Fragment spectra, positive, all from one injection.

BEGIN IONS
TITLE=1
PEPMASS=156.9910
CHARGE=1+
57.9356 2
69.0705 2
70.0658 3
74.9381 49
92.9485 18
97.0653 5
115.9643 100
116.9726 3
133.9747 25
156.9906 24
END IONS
Reads as inorganic or metal-containing ion. Retention time: 5.9 min.

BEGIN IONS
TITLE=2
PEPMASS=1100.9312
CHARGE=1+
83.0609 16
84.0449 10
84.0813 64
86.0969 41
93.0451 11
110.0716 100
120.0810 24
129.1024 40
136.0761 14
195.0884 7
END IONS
By mass alone: 136.0761 C8H10NO+, 120.0810 C8H10N+, 110.0716 C5H8N3+, 93.0451 C5H5N2+, 86.0969 C5H12N+, 84.0813 C5H10N+, 84.0449 C4H6NO+, 83.0609 C4H7N2+. Retention time: 2.4 min.

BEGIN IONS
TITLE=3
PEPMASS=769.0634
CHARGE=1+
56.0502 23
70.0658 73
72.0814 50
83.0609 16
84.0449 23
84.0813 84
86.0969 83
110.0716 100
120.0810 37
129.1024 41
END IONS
By mass alone: 120.0810 C8H10N+, 110.0716 C5H8N3+, 86.0969 C5H12N+, 84.0813 C5H10N+, 84.0449 C4H6NO+, 83.0609 C4H7N2+, 72.0814 C4H10N+, 70.0658 C4H8N+, 56.0502 C3H6N+. Retention time: 2.6 min.

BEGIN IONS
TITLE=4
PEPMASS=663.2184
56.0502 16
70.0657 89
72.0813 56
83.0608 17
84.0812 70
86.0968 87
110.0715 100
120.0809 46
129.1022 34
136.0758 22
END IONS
Formula candidates: C22H39N4O19+ 0.44. By mass alone: 120.0809 C8H10N+, 110.0715 C5H8N3+, 86.0968 C5H12N+, 84.0812 C5H10N+, 83.0608 C4H7N2+, 72.0813 C4H10N+, 70.0657 C4H8N+, 56.0502 C3H6N+. Retention time: 2.5 min.

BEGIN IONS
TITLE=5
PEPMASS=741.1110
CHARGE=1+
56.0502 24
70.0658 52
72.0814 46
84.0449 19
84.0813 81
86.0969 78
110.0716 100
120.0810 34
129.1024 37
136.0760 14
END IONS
By mass alone: 120.0810 C8H10N+, 110.0716 C5H8N3+, 86.0969 C5H12N+, 84.0813 C5H10N+, 84.0449 C4H6NO+, 72.0814 C4H10N+, 70.0658 C4H8N+, 56.0502 C3H6N+. Retention time: 2.6 min.

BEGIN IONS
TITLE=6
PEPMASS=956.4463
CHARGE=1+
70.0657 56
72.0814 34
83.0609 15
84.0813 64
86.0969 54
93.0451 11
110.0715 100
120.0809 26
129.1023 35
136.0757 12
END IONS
By mass alone: 120.0809 C8H10N+, 110.0715 C5H8N3+, 93.0451 C5H5N2+, 86.0969 C5H12N+, 84.0813 C5H10N+, 83.0609 C4H7N2+, 72.0814 C4H10N+, 70.0657 C4H8N+. Retention time: 2.5 min.

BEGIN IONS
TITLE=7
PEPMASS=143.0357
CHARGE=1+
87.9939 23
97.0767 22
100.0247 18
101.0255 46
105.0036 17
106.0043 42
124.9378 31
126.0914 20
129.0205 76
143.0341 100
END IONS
Mass differences fit C2H2O to 101.0255. Retention time: 0.3 min.

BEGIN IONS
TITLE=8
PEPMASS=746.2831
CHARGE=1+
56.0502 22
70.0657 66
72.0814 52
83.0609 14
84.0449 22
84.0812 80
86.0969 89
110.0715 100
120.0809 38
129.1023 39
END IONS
By mass alone: 120.0809 C8H10N+, 110.0715 C5H8N3+, 86.0969 C5H12N+, 84.0812 C5H10N+, 84.0449 C4H6NO+, 83.0609 C4H7N2+, 72.0814 C4H10N+, 70.0657 C4H8N+, 56.0502 C3H6N+. Retention time: 2.6 min.

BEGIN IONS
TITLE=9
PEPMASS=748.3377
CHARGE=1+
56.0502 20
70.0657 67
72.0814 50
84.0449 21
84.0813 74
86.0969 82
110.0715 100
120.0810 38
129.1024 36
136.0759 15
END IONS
By mass alone: 120.0810 C8H10N+, 110.0715 C5H8N3+, 86.0969 C5H12N+, 84.0813 C5H10N+, 84.0449 C4H6NO+, 72.0814 C4H10N+, 70.0657 C4H8N+, 56.0502 C3H6N+. Retention time: 2.5 min.

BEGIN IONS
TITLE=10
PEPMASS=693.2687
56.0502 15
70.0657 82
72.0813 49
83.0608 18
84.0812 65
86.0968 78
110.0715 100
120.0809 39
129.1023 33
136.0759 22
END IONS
By mass alone: 120.0809 C8H10N+, 110.0715 C5H8N3+, 86.0968 C5H12N+, 84.0812 C5H10N+, 83.0608 C4H7N2+, 72.0813 C4H10N+, 70.0657 C4H8N+, 56.0502 C3H6N+. Retention time: 2.5 min.

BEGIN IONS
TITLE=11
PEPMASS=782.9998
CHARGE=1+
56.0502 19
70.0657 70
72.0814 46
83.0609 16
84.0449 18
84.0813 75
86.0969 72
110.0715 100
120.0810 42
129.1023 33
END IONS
By mass alone: 120.0810 C8H10N+, 110.0715 C5H8N3+, 86.0969 C5H12N+, 84.0813 C5H10N+, 84.0449 C4H6NO+, 83.0609 C4H7N2+, 72.0814 C4H10N+, 70.0657 C4H8N+, 56.0502 C3H6N+. Retention time: 2.5 min.

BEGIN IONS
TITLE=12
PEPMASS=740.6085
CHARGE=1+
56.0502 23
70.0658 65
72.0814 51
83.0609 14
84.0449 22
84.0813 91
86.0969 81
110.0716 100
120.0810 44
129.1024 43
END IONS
By mass alone: 120.0810 C8H10N+, 110.0716 C5H8N3+, 86.0969 C5H12N+, 84.0813 C5H10N+, 84.0449 C4H6NO+, 83.0609 C4H7N2+, 72.0814 C4H10N+, 70.0658 C4H8N+, 56.0502 C3H6N+. Retention time: 5.9 min.

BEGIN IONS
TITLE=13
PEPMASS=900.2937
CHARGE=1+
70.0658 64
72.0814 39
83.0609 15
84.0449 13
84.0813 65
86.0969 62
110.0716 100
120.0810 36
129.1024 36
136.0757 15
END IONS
By mass alone: 120.0810 C8H10N+, 110.0716 C5H8N3+, 86.0969 C5H12N+, 84.0813 C5H10N+, 84.0449 C4H6NO+, 83.0609 C4H7N2+, 72.0814 C4H10N+, 70.0658 C4H8N+. Retention time: 2.6 min.

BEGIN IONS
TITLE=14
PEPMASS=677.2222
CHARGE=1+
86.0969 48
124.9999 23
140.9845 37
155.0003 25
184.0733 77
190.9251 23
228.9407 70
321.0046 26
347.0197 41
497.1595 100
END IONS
Mass differences fit C6H12O6 to 497.1595. By mass alone: 86.0969 C5H12N+. Retention time: 5.7 min.

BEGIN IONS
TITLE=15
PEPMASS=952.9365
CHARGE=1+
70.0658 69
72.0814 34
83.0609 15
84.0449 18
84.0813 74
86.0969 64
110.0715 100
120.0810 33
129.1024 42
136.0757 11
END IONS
By mass alone: 120.0810 C8H10N+, 110.0715 C5H8N3+, 86.0969 C5H12N+, 84.0813 C5H10N+, 84.0449 C4H6NO+, 83.0609 C4H7N2+, 72.0814 C4H10N+, 70.0658 C4H8N+. Retention time: 5.9 min.

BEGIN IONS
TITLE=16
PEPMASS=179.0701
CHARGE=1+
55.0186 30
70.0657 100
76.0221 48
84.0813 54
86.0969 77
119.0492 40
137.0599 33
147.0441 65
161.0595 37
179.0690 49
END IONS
Mass differences fit H2O to 161.0595, CH4O to 147.0441, C2H2O to 137.0599, C2H4O2 to 119.0492. By mass alone: 70.0657 C4H8N+, 55.0186 C3H3O+. Retention time: 0.7 min.

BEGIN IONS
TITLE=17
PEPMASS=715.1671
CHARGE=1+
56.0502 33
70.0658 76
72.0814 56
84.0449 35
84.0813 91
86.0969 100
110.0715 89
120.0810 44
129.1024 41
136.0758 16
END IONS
By mass alone: 120.0810 C8H10N+, 110.0715 C5H8N3+, 86.0969 C5H12N+, 84.0813 C5H10N+, 84.0449 C4H6NO+, 72.0814 C4H10N+, 70.0658 C4H8N+, 56.0502 C3H6N+. Retention time: 2.6 min.

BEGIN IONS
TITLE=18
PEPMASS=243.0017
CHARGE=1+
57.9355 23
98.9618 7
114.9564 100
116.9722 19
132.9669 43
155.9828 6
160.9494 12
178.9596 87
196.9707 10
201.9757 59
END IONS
Reads as inorganic or metal-containing ion. Retention time: 5.8 min.

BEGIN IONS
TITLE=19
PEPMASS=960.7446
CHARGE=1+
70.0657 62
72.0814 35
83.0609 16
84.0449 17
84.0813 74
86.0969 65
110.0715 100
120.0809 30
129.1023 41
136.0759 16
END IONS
By mass alone: 120.0809 C8H10N+, 110.0715 C5H8N3+, 86.0969 C5H12N+, 84.0813 C5H10N+, 84.0449 C4H6NO+, 83.0609 C4H7N2+, 72.0814 C4H10N+, 70.0657 C4H8N+. Retention time: 2.5 min.

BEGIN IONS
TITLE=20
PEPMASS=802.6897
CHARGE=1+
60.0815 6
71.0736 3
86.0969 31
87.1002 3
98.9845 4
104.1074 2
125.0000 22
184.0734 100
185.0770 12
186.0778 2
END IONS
By mass alone: 86.0969 C5H12N+, 60.0815 C3H10N+. Retention time: 3.6 min.

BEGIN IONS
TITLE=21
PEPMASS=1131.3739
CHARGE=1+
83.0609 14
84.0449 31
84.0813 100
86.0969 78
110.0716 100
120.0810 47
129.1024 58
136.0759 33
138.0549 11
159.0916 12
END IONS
By mass alone: 159.0916 C10H11N2+, 120.0810 C8H10N+, 110.0716 C5H8N3+, 86.0969 C5H12N+, 84.0813 C5H10N+, 84.0449 C4H6NO+, 83.0609 C4H7N2+. Retention time: 2.6 min.

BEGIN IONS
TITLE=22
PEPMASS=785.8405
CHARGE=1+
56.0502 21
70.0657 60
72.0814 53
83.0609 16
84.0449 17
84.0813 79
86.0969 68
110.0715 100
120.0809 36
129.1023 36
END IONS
By mass alone: 120.0809 C8H10N+, 110.0715 C5H8N3+, 86.0969 C5H12N+, 84.0813 C5H10N+, 84.0449 C4H6NO+, 83.0609 C4H7N2+, 72.0814 C4H10N+, 70.0657 C4H8N+, 56.0502 C3H6N+. Retention time: 5.9 min.

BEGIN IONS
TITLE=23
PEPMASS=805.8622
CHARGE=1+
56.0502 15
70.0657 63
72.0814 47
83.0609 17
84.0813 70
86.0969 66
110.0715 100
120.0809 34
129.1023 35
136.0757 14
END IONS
By mass alone: 120.0809 C8H10N+, 110.0715 C5H8N3+, 86.0969 C5H12N+, 84.0813 C5H10N+, 83.0609 C4H7N2+, 72.0814 C4H10N+, 70.0657 C4H8N+, 56.0502 C3H6N+. Retention time: 2.6 min.

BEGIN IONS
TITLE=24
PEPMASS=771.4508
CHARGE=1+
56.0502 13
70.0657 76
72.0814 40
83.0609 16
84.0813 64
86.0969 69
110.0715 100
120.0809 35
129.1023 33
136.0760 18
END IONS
By mass alone: 120.0809 C8H10N+, 110.0715 C5H8N3+, 86.0969 C5H12N+, 84.0813 C5H10N+, 83.0609 C4H7N2+, 72.0814 C4H10N+, 70.0657 C4H8N+, 56.0502 C3H6N+. Retention time: 2.4 min.

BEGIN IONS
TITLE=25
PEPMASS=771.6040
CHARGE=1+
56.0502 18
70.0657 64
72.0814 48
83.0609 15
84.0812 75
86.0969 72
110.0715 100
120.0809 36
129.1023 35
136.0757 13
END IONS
By mass alone: 120.0809 C8H10N+, 110.0715 C5H8N3+, 86.0969 C5H12N+, 84.0812 C5H10N+, 83.0609 C4H7N2+, 72.0814 C4H10N+, 70.0657 C4H8N+, 56.0502 C3H6N+. Retention time: 2.6 min.

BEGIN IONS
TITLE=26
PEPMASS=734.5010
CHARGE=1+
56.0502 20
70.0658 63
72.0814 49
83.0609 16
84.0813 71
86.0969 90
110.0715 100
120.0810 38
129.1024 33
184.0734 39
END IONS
By mass alone: 120.0810 C8H10N+, 110.0715 C5H8N3+, 86.0969 C5H12N+, 84.0813 C5H10N+, 83.0609 C4H7N2+, 72.0814 C4H10N+, 70.0658 C4H8N+, 56.0502 C3H6N+. Retention time: 2.6 min.

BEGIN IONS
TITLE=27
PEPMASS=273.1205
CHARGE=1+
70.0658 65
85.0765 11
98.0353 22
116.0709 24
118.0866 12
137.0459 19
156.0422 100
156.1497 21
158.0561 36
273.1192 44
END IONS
By mass alone: 118.0866 C5H12NO2+, 116.0709 C5H10NO2+, 85.0765 C4H9N2+, 70.0658 C4H8N+. Retention time: 0.3 min.

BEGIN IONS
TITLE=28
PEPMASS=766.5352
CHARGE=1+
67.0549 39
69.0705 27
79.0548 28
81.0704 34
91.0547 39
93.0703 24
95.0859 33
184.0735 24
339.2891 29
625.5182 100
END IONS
Ion formula C43H77NO8P+; adduct and structure open. Class: Glycerophospholipids. Retention time: 3.8 min.
Fragment ions: m/z 67.0549 C5H7+ | m/z 69.0705 C5H9+ | m/z 79.0548 C6H7+ | m/z 81.0704 C6H9+ | m/z 91.0547 C7H7+ | m/z 93.0703 C7H9+ | m/z 95.0859 C7H11+ | m/z 184.0735 C5H15NO4P+ | m/z 339.2891 C21H39O3+

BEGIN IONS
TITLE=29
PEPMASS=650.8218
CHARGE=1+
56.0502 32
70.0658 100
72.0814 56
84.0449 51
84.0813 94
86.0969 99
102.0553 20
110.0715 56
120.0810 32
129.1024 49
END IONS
By mass alone: 120.0810 C8H10N+, 110.0715 C5H8N3+, 102.0553 C4H8NO2+, 86.0969 C5H12N+, 84.0813 C5H10N+, 84.0449 C4H6NO+, 72.0814 C4H10N+, 70.0658 C4H8N+, 56.0502 C3H6N+. Retention time: 5.9 min.

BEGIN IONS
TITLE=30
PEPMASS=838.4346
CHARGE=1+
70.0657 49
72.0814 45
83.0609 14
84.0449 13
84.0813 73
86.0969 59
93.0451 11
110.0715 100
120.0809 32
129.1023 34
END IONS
By mass alone: 120.0809 C8H10N+, 110.0715 C5H8N3+, 93.0451 C5H5N2+, 86.0969 C5H12N+, 84.0813 C5H10N+, 84.0449 C4H6NO+, 83.0609 C4H7N2+, 72.0814 C4H10N+, 70.0657 C4H8N+. Retention time: 2.5 min.

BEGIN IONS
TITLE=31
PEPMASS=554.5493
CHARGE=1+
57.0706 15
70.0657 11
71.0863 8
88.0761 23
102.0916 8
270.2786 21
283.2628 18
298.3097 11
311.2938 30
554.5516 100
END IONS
Ion formula C35H72NO3+; adduct and structure open. Retention time: 3.9 min.
Fragment ions: m/z 57.0706 C4H9+ | m/z 71.0863 C5H11+ | m/z 270.2786 C17H36NO+ | m/z 283.2628 C18H35O2+ | m/z 554.5516 C35H72NO3+ precursor

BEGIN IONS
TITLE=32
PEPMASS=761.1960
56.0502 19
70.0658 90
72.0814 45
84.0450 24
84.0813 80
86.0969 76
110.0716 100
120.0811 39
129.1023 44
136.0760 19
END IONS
By mass alone: 120.0811 C8H10N+, 110.0716 C5H8N3+, 86.0969 C5H12N+, 84.0813 C5H10N+, 84.0450 C4H6NO+, 72.0814 C4H10N+, 70.0658 C4H8N+, 56.0502 C3H6N+. Retention time: 2.5 min.

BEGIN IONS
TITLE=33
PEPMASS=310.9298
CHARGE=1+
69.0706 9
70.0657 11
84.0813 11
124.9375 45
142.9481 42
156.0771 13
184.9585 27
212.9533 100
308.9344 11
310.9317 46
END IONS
Reads as inorganic or metal-containing ion. Retention time: 1.9 min.

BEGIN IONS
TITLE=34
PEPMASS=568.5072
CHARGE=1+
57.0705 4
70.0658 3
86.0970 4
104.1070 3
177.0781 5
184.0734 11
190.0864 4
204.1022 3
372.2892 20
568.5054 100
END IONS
By mass alone: 104.1070 C5H14NO+, 86.0970 C5H12N+, 70.0658 C4H8N+, 57.0705 C4H9+. Retention time: 4.1 min.

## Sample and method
Organism: Golden Syrian hamster
MS platform: Q Exactive Plus
Method: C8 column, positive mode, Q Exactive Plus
Treatment: no antibiotics
Material: spleen
Health: infected with Leishmania donovani
Title: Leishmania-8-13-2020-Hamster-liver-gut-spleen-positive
